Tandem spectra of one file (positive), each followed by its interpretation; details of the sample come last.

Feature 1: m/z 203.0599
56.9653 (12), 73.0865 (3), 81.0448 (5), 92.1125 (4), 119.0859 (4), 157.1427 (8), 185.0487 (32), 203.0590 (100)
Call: Reads as calcium adduct ion (CaC7H15O4+). This scan alone may not settle the call. Confidence 0.70. RT = 104 s

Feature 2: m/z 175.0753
56.9652 (5), 91.0542 (8, C7H7+ (loss of C4H4O2)), 93.0699 (22, C7H9+ (loss of C4H2O2)), 95.0494 (25, C6H7O+ (loss of C5H4O)), 105.0699 (16, C8H9+ (loss of C3H2O2)), 115.0539 (10, C9H7+ (loss of C2H4O2)), 117.0697 (5, C9H9+ (loss of C2H2O2)), 119.0857 (17, C9H11+ (loss of C2O2)), 129.0702 (7, C10H9+ (loss of CH2O2)), 131.0855 (15, C10H11+ (loss of CO2)), 133.0647 (6, C9H9O+ (loss of C2H2O)), 133.1013 (50), 142.0777 (7), 143.0500 (6, C10H7O+ (loss of CH4O)), 145.1014 (5), 147.0445 (4, C9H7O2+ (loss of C2H4)), 147.0802 (19, C10H11O+ (loss of CO)), 147.1167 (14), 157.1014 (26), 160.0520 (35, C10H8O2+•), 160.0885 (5), 175.0755 (100, precursor)
Call: The ion is C11H11O2+. Confidence 0.94. RT = 119 s

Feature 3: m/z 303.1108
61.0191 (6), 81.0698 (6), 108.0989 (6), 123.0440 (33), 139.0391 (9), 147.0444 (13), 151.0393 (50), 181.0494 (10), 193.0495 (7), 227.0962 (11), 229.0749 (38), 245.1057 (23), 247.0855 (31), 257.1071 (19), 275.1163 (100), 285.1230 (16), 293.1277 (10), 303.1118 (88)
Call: Neutral losses: CO to 275.1163. Low-mass fragments fit 139.0391 C7H7O3+, 123.0440 C7H7O2+, 81.0698 C6H9+. Formula: undetermined. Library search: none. RT = 128 s

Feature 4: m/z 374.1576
75.9974 (3), 87.0442 (60, C4H7O2+), 89.0597 (4, C4H9O2+), 131.0703 (11, C6H11O3+), 133.0863 (4, C6H13O3+), 159.1867 (3), 165.1091 (4), 219.1229 (6, C10H19O5+ (loss of C8H6NNaO)), 222.2668 (4), 271.1605 (4), 300.1210 (9, C15H19NNaO4+ (loss of C3H6O2)), 341.2196 (4), 374.1562 (100, precursor)
Call: C18H25NNaO6+; most likely C18H25NO6 as [M+Na]+. No structure assigned. Class: Phenols. Another ion of the same compound would help confirm this. Confidence 0.80. RT = 132 s

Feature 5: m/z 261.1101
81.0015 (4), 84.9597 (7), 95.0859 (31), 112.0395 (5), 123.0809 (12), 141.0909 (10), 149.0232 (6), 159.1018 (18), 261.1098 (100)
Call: Low-mass fragments fit 159.1018 C8H15O3+, 141.0909 C8H13O2+, 123.0809 C8H11O+, 112.0395 C5H6NO2+, 95.0859 C7H11+. Formula: undetermined. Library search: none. RT = 136 s

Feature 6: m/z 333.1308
56.0534 (5), 60.0569 (5), 107.0491 (8, C7H7O+), 151.0516 (6), 187.1124 (6, C13H15O+ (loss of C3H7NaO5)), 191.0319 (11, C8H8NaO4+ (loss of C8H14O2)), 192.0394 (20, C8H9NaO4+•), 249.0735 (45, C11H14NaO5+ (loss of C5H8O)), 333.1315 (100, precursor)
Call: Tentative composition C16H22NaO6+. Confidence 0.85. RT = 150 s

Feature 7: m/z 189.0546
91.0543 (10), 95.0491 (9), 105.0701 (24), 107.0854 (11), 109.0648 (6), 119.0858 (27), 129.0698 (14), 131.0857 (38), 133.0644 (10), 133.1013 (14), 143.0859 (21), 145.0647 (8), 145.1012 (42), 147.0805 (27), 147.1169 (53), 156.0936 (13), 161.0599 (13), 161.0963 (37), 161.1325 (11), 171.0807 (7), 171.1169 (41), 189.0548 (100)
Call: Tentative composition C11H9O3+. Possibly formed in the source. RT = 155 s

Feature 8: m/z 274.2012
56.0502 (19, C3H6N+), 67.0547 (21, C5H7+), 80.9083 (18), 84.0446 (33, C4H6NO+ (loss of C10H22O3)), 99.1011 (18), 102.0549 (41, C4H8NO2+ (loss of C10H20O2)), 105.0336 (56, C7H5O+ (loss of C7H23NO3)), 109.1011 (25, C8H13+ (loss of C6H15NO4)), 147.8457 (20), 173.1177 (44, C9H17O3+ (loss of C5H11NO)), 210.1495 (24, C12H20NO2+ (loss of C2H8O2)), 233.0824 (19), 238.1420 (24), 274.2014 (100, precursor)
Call: Tentative composition C14H28NO4+. Confidence 0.66. RT = 159 s

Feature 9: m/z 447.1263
59.0496 (12, C3H7O+), 68.0806 (5), 89.0598 (8, C4H9O2+), 103.0754 (13, C5H11O2+), 123.0440 (19, C7H7O2+), 124.0475 (12), 151.0387 (12, C8H7O3+), 164.0424 (8), 165.0551 (9, C9H9O3+), 167.0562 (6), 181.0496 (26, C9H9O4+), 185.9356 (6), 220.0352 (11, C9H9NaO5+•), 253.9236 (6), 277.1342 (10), 447.1257 (100, precursor)
Call: Tentative composition C20H24NaO10+. Confidence 0.55. RT = 164 s

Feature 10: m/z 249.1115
56.9653 (9), 84.9597 (11), 131.0855 (10, C10H11+ (loss of C4H6O4)), 135.0805 (8, C9H11O+ (loss of C5H6O3)), 145.1012 (8, C11H13+ (loss of C3H4O4)), 149.0122 (10), 159.0808 (17, C11H11O+ (loss of C3H6O3)), 161.0963 (10, C11H13O+ (loss of C3H4O3)), 163.1115 (11, C11H15O+ (loss of C3H2O3)), 171.1171 (9, C13H15+ (loss of CH2O4)), 185.0482 (10), 187.0751 (12, C12H11O2+ (loss of C2H6O2)), 189.0911 (10, C12H13O2+ (loss of C2H4O2)), 189.1273 (19), 191.1067 (18, C12H15O2+ (loss of C2H2O2)), 203.0581 (22), 205.0497 (14, C11H9O4+ (loss of C3H8)), 221.0684 (10), 231.0531 (9), 231.1017 (10, C14H15O3+ (loss of H2O)), 231.1381 (16), 249.1114 (100, precursor)
Call: The ion is C14H17O4+. Confidence 1.00. RT = 171 s

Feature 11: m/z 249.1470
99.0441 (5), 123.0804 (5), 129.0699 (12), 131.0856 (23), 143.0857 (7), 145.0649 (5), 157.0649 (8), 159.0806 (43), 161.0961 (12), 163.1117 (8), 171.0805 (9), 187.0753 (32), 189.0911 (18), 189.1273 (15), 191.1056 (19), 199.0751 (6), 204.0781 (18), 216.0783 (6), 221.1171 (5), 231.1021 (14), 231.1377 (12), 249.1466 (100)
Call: Neutral losses: H2O to 231.1377. Low-mass fragments fit 163.1117 C11H15O+, 143.0857 C11H11+, 131.0856 C10H11+, 129.0699 C10H9+, 123.0804 C8H11O+, 99.0441 C5H7O2+. Formula: undetermined. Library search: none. RT = 178 s

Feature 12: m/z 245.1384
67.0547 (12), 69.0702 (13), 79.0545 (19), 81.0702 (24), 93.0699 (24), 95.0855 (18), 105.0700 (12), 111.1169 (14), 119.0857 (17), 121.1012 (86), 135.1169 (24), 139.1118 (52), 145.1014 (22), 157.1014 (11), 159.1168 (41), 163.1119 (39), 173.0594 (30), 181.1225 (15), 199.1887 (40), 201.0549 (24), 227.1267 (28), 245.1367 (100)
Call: Neutral losses: CH2O2 + H2O to 181.1225. Formula candidates: C12H21O5+ 0.90. Top candidate: [M+H]+ of C12H20O5. Assuming C12H21O5+: main product ions: 181.1225 C11H17O2+, 163.1119 C11H15O+, 145.1014 C11H13+, 139.1118 C9H15O+, 135.1169 C10H15+, 121.1012 C9H13+, 119.0857 C9H11+, 111.1169 C8H15+, 105.0700 C8H9+, 95.0855 C7H11+, 93.0699 C7H9+, 81.0702 C6H9+, 79.0545 C6H7+, 69.0702 C5H9+, 67.0547 C5H7+. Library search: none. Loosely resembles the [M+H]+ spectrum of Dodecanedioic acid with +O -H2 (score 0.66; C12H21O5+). RT = 182 s

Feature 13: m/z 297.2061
71.0494 (37, C4H7O+), 81.0701 (29, C6H9+), 99.0805 (77, C6H11O+ (loss of C11H18O3)), 107.0492 (45, C7H7O+ (loss of C10H22O3)), 125.0598 (25, C7H9O2+ (loss of C10H20O2)), 133.0649 (39, C9H9O+ (loss of C8H20O3)), 133.1012 (75, C10H13+ (loss of C7H16O4)), 147.1169 (31, C11H15+ (loss of C6H14O4)), 157.1012 (32, C12H13+ (loss of C5H16O4)), 173.1325 (27), 175.1119 (99), 193.1224 (99, C12H17O2+ (loss of C5H12O2)), 199.0757 (32), 201.1275 (33, C14H17O+ (loss of C3H12O3)), 201.1636 (34, C15H21+ (loss of C2H8O4)), 211.0754 (52), 223.0754 (40), 237.0912 (100), 243.1743 (35, C17H23O+ (loss of 3 H2O)), 261.1850 (88, C17H25O2+ (loss of 2 H2O)), 279.1376 (92), 279.1936 (29)
Call: C17H29O4+; most likely C17H28O4 as [M+H]+. No structure assigned. This scan alone may not settle the call. Confidence 0.72. RT = 187 s.
Candidates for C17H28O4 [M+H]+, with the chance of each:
  Albocycline K3, CC1=CC=CC(C)(O)CCC(=O)OC(C)C(C)CCC1O, p=0.09
  2,3-dihydrocineromycin B, CC1=CCCC(C)C(C)OC(=O)CCC(C)(O)C=CC1O, p=0.06
  not listed, p=0.85

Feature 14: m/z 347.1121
95.0492 (6, C6H7O+), 119.0494 (8, C8H7O+), 147.0447 (7, C9H7O2+), 153.0547 (12, C8H9O3+ (loss of C10H10O4)), 154.0624 (50, C8H10O3+•), 165.0545 (17, C9H9O3+ (loss of C9H10O4)), 175.0387 (6, C10H7O3+ (loss of C8H12O4)), 179.0701 (22, C10H11O3+ (loss of C8H8O4)), 181.0647 (5, C13H9O+ (loss of C5H10O6)), 193.0494 (22, C10H9O4+ (loss of C8H10O3)), 207.0662 (5, C11H11O4+ (loss of C7H8O3)), 227.0710 (5, C14H11O3+ (loss of C4H8O4)), 255.0644 (9, C15H11O4+ (loss of C3H8O3)), 259.0965 (8, C15H15O4+ (loss of C3H4O3)), 283.0616 (6), 287.0903 (6), 301.1434 (9), 315.0865 (100, C17H15O6+ (loss of CH4O)), 319.1182 (32, C17H19O6+ (loss of CO)), 329.1006 (11), 329.2513 (5), 347.1126 (42, precursor)
Call: C18H19O7+; most likely C18H18O7 as [M+H]+. No structure assigned. Confidence 0.89. RT = 193 s

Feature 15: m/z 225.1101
71.0495 (6, C4H7O+ (loss of C6H11NaO3)), 81.0700 (8, C6H9+ (loss of C4H9NaO4)), 93.0701 (7, C7H9+ (loss of C3H9NaO4)), 95.0492 (8, C6H7O+ (loss of C4H11NaO3)), 95.0856 (5, C7H11+ (loss of C3H7NaO4)), 97.0651 (6, C6H9O+ (loss of C4H9NaO3)), 105.0699 (7, C8H9+ (loss of C2H9NaO4)), 107.0856 (5, C8H11+ (loss of C2H7NaO4)), 109.0647 (6, C7H9O+ (loss of C3H9NaO3)), 111.0805 (5, C7H11O+ (loss of C3H7NaO3)), 119.0854 (6, C9H11+ (loss of CH7NaO4)), 123.1169 (9, C9H15+ (loss of CH3NaO4)), 133.1013 (16, C10H13+ (loss of H5NaO4)), 137.0961 (8, C9H13O+ (loss of CH5NaO3)), 151.1115 (8, C10H15O+ (loss of H3NaO3)), 161.0959 (8), 165.0912 (5, C10H13O2+ (loss of H5NaO2)), 179.1068 (10), 189.0915 (7), 207.1008 (8), 207.1382 (21), 225.1101 (100, precursor)
Call: C10H18NaO4+; most likely C10H18O4 as [M+Na]+. No structure assigned. Confidence 0.72. RT = 198 s.
Candidates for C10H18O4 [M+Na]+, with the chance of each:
  Sebacic acid, O=C(O)CCCCCCCCC(=O)O, p=0.11
  not listed, p=0.89

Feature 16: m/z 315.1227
105.0699 (4, C8H9+), 107.0491 (7, C7H7O+), 123.0441 (100, C7H7O2+ (loss of C11H12O3)), 133.0648 (6, C9H9O+ (loss of C9H10O4)), 149.0598 (37, C9H9O2+ (loss of C9H10O3)), 159.0805 (6, C11H11O+ (loss of C7H8O4)), 175.0755 (3), 187.0753 (5, C12H11O2+ (loss of C6H8O3)), 193.0859 (4), 279.1015 (4, C18H15O3+ (loss of 2 H2O)), 297.1121 (8, C18H17O4+ (loss of H2O))
Call: C18H19O5+; most likely C18H18O5 as [M+H]+. No structure assigned. Class: Furanoid lignans. Confidence 0.98. RT = 200 s.
Candidates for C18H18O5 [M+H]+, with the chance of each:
  6'-Hydroxyenterolactone, O=C1OCC(Cc2cc(O)ccc2O)C1Cc1cccc(O)c1, p=0.06
  4-Hydroxyenterolactone, O=C1OCC(Cc2cccc(O)c2)C1Cc1ccc(O)c(O)c1, p=0.05
  2'-Hydroxyenterolactone, O=C1OCC(Cc2cccc(O)c2O)C1Cc1cccc(O)c1, p=0.05
  4'-Hydroxyenterolactone, O=C1OCC(Cc2ccc(O)c(O)c2)C1Cc1cccc(O)c1, p=0.04
  not listed, p=0.80

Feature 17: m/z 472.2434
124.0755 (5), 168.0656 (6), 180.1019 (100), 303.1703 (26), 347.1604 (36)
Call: Low-mass fragments fit 168.0656 C8H10NO3+, 124.0755 C7H10NO+. Formula: undetermined. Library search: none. RT = 203 s

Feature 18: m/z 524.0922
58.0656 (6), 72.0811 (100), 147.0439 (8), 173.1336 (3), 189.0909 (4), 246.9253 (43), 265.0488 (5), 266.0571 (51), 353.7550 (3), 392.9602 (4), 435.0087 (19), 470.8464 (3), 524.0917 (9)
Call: Low-mass fragments fit 72.0811 C4H10N+, 58.0656 C3H8N+. Formula: undetermined. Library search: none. RT = 203 s

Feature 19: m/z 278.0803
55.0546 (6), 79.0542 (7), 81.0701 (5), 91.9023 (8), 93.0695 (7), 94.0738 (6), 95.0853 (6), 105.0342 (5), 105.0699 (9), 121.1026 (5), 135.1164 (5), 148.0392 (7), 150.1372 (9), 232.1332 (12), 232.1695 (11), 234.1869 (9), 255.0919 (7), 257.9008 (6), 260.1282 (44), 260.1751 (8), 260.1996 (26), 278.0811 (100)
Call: Low-mass fragments fit 105.0699 C8H9+, 95.0853 C7H11+, 93.0695 C7H9+, 81.0701 C6H9+, 79.0542 C6H7+, 55.0546 C4H7+. Formula: undetermined. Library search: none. RT = 204 s

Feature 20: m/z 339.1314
93.0700 (1), 95.0493 (1), 97.0648 (1), 109.1010 (1), 149.0575 (4, C7H10NaO2+ (loss of C10H10N2O2)), 207.0990 (2, C10H16NaO3+ (loss of C7H4N2O)), 223.0944 (2, C10H16NaO4+ (loss of C7H4N2)), 265.1082 (1), 265.1418 (2), 293.0995 (2), 294.1025 (2), 295.1055 (7, C15H16N2NaO3+ (loss of C2H4O)), 307.1048 (1, C16H16N2NaO3+ (loss of CH4O)), 309.0852 (3, C15H14N2NaO4+ (loss of C2H6)), 321.1714 (1), 322.0985 (1), 323.1009 (14, C16H16N2NaO4+ (loss of CH4)), 324.1082 (19, C16H17N2NaO4+•), 339.1322 (100, precursor)
Call: C17H20N2NaO4+; most likely C17H20N2O4 as [M+Na]+. No structure assigned. Another ion of the same compound would help confirm this. Confidence 0.71. RT = 205 s

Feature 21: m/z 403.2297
55.0548 (5, C4H7+), 83.0857 (11, C6H11+), 95.0856 (3, C7H11+), 126.0915 (11), 151.0391 (3, C8H7O3+), 207.0650 (7), 317.1517 (6), 326.1570 (17), 326.6578 (6), 331.2092 (78, C15H32NaO6+ (loss of C3H4O2)), 337.6656 (3), 383.1270 (4), 401.1389 (3), 403.2308 (100, precursor)
Call: C18H36NaO8+; most likely C18H36O8 as [M+Na]+. No structure assigned. Another ion of the same compound would help confirm this. Confidence 0.80. RT = 207 s

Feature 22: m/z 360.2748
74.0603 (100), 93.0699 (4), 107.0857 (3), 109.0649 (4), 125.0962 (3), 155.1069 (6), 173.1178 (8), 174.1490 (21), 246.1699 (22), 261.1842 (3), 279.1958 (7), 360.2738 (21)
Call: Formula candidates: C19H38NO5+ 0.83. Assuming C19H38NO5+: assigned ions: 279.1958 C17H27O3+, 246.1699 C12H24NO4+, 174.1490 C9H20NO2+, 173.1178 C9H17O3+, 155.1069 C9H15O2+, 74.0603 C3H8NO+. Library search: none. RT = 208 s

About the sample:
Organism or sample type: Homo sapiens
Mass spectrometer: Q Exactive
Sample metadata: material: feces swab; extract: ethanol-water (9:1); clinical group: Staphylococcus aureus device infection; treatment: bacteriophage therapy with antibiotics; time: day 23; method: C18 reverse phase, positive ESI, Q Exactive
Dataset: Bacteriophage
